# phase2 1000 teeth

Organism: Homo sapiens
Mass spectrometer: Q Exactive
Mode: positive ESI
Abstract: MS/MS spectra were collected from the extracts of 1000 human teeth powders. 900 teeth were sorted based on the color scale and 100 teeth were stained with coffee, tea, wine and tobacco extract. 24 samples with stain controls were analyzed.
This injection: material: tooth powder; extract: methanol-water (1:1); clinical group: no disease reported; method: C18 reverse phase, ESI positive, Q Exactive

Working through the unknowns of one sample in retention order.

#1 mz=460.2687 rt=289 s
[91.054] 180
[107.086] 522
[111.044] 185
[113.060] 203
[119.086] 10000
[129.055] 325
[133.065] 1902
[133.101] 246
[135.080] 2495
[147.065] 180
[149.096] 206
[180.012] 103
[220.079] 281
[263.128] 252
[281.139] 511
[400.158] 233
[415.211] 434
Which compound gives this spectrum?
C26H38NO6+; most likely C26H34O6 as [M+NH4]+. No structure assigned. This scan alone may not settle the call. Confidence 0.76.
Assigned peaks: 107.086 C8H11+ | 119.086 C9H11+ | 133.065 C9H9O+ | 135.080 C9H11O+ | 281.139 C15H21O5+ | 415.211 C24H31O6+ (C2H7N lost)

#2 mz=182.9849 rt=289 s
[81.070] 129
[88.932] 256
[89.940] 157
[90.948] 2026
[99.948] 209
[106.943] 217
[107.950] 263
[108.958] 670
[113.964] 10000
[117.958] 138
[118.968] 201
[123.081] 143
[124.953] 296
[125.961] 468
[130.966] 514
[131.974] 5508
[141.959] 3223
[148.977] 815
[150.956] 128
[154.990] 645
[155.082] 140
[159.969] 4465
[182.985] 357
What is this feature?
Probably not a sample metabolite as such: iron adduct ion, FeC5H7N2O2+. Confidence 0.91.

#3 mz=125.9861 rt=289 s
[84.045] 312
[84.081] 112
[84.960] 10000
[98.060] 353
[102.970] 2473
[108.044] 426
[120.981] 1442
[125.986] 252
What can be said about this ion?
Probably not a sample metabolite as such: calcium adduct ion, CaC3H4NO2+. Confidence 0.65.

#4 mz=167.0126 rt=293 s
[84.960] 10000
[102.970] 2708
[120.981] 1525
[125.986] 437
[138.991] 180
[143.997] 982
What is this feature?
Reads as inorganic or metal-containing ion. Confidence 0.80.

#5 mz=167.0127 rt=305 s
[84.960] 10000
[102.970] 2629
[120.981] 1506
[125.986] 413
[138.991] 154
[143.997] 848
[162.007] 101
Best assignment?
Reads as inorganic or metal-containing ion. Confidence 0.80.

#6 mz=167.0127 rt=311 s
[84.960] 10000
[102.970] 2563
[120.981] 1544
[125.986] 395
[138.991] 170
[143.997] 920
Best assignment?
Reads as inorganic or metal-containing ion. Confidence 0.80.

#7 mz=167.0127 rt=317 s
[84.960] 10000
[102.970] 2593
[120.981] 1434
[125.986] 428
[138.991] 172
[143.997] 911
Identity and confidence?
Reads as inorganic or metal-containing ion. Confidence 0.80.

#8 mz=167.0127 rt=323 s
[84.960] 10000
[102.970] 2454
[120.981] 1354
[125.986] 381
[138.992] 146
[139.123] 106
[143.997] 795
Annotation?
Reads as inorganic or metal-containing ion. Confidence 0.80.

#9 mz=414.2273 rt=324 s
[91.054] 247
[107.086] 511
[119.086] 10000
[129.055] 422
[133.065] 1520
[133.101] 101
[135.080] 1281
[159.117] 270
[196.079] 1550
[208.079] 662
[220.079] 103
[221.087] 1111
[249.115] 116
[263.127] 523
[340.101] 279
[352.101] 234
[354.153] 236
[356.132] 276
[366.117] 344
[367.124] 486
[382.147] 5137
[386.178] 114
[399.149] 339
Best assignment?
C24H32NO5+; most likely C24H28O5 as [M+NH4]+. No structure assigned. Confidence 0.89.
Assigned peaks: 107.086 C8H11+ | 119.086 C9H11+ | 129.055 C6H9O3+ | 133.065 C9H9O+ | 135.080 C9H11O+ | 263.127 C15H19O4+

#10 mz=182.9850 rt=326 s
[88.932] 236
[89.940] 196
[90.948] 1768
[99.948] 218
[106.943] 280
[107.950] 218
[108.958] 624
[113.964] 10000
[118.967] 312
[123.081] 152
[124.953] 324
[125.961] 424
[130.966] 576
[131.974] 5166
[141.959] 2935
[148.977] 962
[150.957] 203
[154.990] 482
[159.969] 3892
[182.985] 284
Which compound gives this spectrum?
Reads as inorganic or metal-containing ion. Confidence 0.80.

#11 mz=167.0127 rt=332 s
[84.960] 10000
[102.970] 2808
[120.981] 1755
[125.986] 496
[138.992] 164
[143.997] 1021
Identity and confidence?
Reads as inorganic or metal-containing ion. Confidence 0.80.

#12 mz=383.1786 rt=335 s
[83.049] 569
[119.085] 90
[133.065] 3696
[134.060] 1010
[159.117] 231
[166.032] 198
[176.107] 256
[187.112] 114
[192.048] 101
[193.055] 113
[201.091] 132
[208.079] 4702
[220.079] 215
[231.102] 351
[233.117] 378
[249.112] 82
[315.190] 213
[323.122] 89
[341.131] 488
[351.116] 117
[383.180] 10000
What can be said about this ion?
C22H27N2O2S+; most likely C22H26N2O2S as [M+H]+. No structure assigned. This scan alone may not settle the call. Confidence 0.73.
Assigned peaks: 83.049 C5H7O+ | 133.065 C9H9O+ | 134.060 C8H8NO+ | 159.117 C12H15+ | 166.032 C8H8NOS+ | 176.107 C11H14NO+ | 208.079 C11H14NOS+ | 220.079 C12H14NOS+ | 341.131 C19H21N2O2S+ (C3H6 lost) | 383.180 C22H27N2O2S+ (precursor)

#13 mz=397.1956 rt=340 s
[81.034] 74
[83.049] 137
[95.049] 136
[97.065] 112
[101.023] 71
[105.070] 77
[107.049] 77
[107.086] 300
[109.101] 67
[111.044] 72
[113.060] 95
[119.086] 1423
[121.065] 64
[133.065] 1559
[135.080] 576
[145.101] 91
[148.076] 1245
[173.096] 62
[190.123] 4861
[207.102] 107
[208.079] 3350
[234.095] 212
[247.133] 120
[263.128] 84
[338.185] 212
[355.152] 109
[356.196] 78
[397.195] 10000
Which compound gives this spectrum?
Ion formula probably C23H29N2O2S+. This scan alone may not settle the call. Confidence 0.57.
Assigned peaks: 107.086 C8H11+ | 119.086 C9H11+ | 133.065 C9H9O+ | 135.080 C9H11O+ | 148.076 C9H10NO+ | 190.123 C12H16NO+ | 208.079 C11H14NOS+ | 234.095 C13H16NOS+ | 397.195 C23H29N2O2S+ (precursor)
Possible structures for C23H28N2O2S [M+H]+ (probability): Cc1cccc(C)c1NC(=O)CCCSCC(=O)Nc1ccc2c(c1)CCC2: 0.14 | not listed: 0.86

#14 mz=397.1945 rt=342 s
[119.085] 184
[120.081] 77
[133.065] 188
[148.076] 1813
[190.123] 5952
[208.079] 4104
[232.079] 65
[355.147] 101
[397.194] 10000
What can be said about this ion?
Ion formula probably C23H29N2O2S+. This scan alone may not settle the call. Confidence 0.75.
Assigned peaks: 148.076 C9H10NO+ | 190.123 C12H16NO+ | 208.079 C11H14NOS+ | 397.194 C23H29N2O2S+ (precursor)
Possible structures for C23H28N2O2S [M+H]+ (probability): Cc1cccc(C)c1NC(=O)CCCSCC(=O)Nc1ccc2c(c1)CCC2: 0.19 | not listed: 0.81

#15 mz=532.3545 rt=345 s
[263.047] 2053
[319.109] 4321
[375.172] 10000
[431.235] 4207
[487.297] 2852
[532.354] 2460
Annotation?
Precursor loses C2H7N to 487.297. Tentative formulas, best first: C31H51NO4P+ 0.39.

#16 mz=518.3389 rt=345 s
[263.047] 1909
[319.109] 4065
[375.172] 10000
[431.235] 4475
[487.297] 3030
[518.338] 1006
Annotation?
Precursor loses CH5N to 487.297. Tentative formulas, best first: C30H49NO4P+ 0.40.

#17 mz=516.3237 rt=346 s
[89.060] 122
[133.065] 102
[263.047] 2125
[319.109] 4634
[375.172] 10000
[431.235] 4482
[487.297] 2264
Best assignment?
Ion formula probably C32H42N3O3+. This scan alone may not settle the call.

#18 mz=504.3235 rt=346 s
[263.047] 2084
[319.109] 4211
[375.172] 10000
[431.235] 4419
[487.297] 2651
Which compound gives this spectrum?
Tentatively CC(C)(C)c1cc2c(c(C(C)(C)C)c1)OP(=O)(O)Oc1c(cc(C(C)(C)C)cc1C(C)(C)C)C2 (C29H43O4P, [M+NH4]+). Confidence 0.63.
Assigned peaks: 263.047 C13H12O4P+ | 319.109 C17H20O4P+ | 375.172 C21H28O4P+ | 431.235 C25H36O4P+ (C4H11N lost) | 487.297 C29H44O4P+ (NH3 lost)
Possible structures for C29H43O4P [M+NH4]+ (probability): CC(C)(C)c1cc2c(c(C(C)(C)C)c1)OP(=O)(O)Oc1c(cc(C(C)(C)C)cc1C(C)(C)C)C2: 0.63 | not listed: 0.37

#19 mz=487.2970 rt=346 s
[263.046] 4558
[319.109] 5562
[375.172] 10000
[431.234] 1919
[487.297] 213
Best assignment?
Tentatively CC(C)(C)c1cc2c(c(C(C)(C)C)c1)OP(=O)(O)Oc1c(cc(C(C)(C)C)cc1C(C)(C)C)C2 (C29H43O4P, [M+H]+). Likely class: Organic phosphoric acids and derivatives. Confidence 0.54.
Assigned peaks: 263.046 C13H12O4P+ | 319.109 C17H20O4P+ | 375.172 C21H28O4P+ | 431.234 C25H36O4P+ (C4H8 lost) | 487.297 C29H44O4P+ (precursor)
Possible structures for C29H43O4P [M+H]+ (probability): CC(C)(C)c1cc2c(c(C(C)(C)C)c1)OP(=O)(O)Oc1c(cc(C(C)(C)C)cc1C(C)(C)C)C2: 0.54 | CC(C)(C)c1ccc2c(C(C)(C)C)c1Cc1c(C(C)(C)C)ccc(c1C(C)(C)C)OP(=O)(O)O2: 0.04 | COP1(=O)Oc2c(cc(C(C)(C)C)cc2C(C)(C)C)-c2cc(C(C)(C)C)cc(C(C)(C)C)c2O1: 0.04 | CC(C)(C)c1cc2c(c(C(C)(C)C)c1)Cc1c(cc(C(C)(C)C)cc1C(C)(C)C)OP(=O)(O)O2: 0.04 | not listed: 0.34
